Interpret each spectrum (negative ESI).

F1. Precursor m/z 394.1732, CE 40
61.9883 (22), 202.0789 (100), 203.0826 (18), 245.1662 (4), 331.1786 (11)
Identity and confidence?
Tentative composition C17H24N5O6-. Estimated probability 0.54. Eluted at 16 s.

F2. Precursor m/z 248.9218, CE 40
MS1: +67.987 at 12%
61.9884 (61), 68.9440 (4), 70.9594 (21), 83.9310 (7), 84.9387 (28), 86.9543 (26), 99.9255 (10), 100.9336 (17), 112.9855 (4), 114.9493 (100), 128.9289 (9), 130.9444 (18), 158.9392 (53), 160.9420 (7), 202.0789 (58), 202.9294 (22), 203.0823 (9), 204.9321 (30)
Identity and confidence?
Likely inorganic or metal-containing ion. Estimated probability 0.80. Eluted at 23 s.

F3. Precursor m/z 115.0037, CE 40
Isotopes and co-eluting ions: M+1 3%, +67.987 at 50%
71.0139 (100, C3H3O2- (CO2 lost)), 115.0037 (35, precursor)
Annotation?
Ion C4H3O4-, likely [M-H]- of C4H4O4; structure open. A better scan would help confirm this. Estimated probability 0.84. Eluted at 16 s.
Possible structures for C4H4O4 [M-H]- (probability): Fumaric acid, O=C(O)C=CC(=O)O 0.20; 3-hydroxy-4-oxobut-2-enoic acid, O=CC(O)=CC(=O)O 0.05; 3,5-Dihydroxyfuran-2(5H)-one, O=C1OC(O)C=C1O 0.03; something else 0.72

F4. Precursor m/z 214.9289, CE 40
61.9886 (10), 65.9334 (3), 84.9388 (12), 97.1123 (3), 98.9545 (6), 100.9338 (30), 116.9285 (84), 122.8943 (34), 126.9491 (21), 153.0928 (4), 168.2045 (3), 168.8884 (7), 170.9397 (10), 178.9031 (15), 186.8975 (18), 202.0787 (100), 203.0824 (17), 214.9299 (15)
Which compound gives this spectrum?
Likely inorganic or metal-containing ion. Estimated probability 0.80. Eluted at 21 s.

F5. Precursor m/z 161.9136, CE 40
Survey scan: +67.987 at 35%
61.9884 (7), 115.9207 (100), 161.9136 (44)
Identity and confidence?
Likely inorganic or metal-containing ion. A better scan would help confirm this. Estimated probability 0.78. Eluted at 23 s.

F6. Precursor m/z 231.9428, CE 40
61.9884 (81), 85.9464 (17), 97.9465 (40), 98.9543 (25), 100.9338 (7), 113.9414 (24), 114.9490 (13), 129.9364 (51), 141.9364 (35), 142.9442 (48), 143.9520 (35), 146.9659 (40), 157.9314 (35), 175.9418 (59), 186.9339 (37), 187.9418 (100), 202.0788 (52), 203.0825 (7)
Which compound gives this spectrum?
Likely inorganic or metal-containing ion. Estimated probability 0.80. The spectrum may be mixed. Eluted at 23 s.

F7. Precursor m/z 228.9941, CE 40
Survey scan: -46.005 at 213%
68.9958 (30, CF3- (C3H3F3O4 lost)), 100.9334 (6), 112.9857 (96, C2F3O2- (C2H3F3O2 lost)), 132.9919 (4), 175.1142 (3), 182.9886 (59, C3HF6O2- (CH2O2 lost)), 202.0789 (100), 202.1031 (5), 203.0827 (17)
What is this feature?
The ion is C4H3F6O4-. Likely class: Organooxygen compounds. Estimated probability 0.98. Eluted at 19 s.

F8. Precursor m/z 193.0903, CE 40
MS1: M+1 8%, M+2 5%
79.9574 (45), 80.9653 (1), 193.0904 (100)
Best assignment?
Tentative composition C8H17O3S-. Likely class: Organic sulfonic acids and derivatives. Estimated probability 0.54. Eluted at 16 s.
Possible structures for C8H18O3S [M-H]- (probability): octane-1-sulfonic acid, CCCCCCCCS(=O)(=O)O 0.29; something else 0.71

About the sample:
Organism listed for the study: Gastrolobium bilobum
Acquired on: Thermo Orbitrap Exploris 240
Treatment: untreated control
Sample: chromatography: HILIC; Acquity BEH (50 mm length × 2.1 mm i.d. 1.7 µm particle size); material: Plant; treatment factor: No Treatment
Study: Untargeted analysis of Gastrolobium bilobum
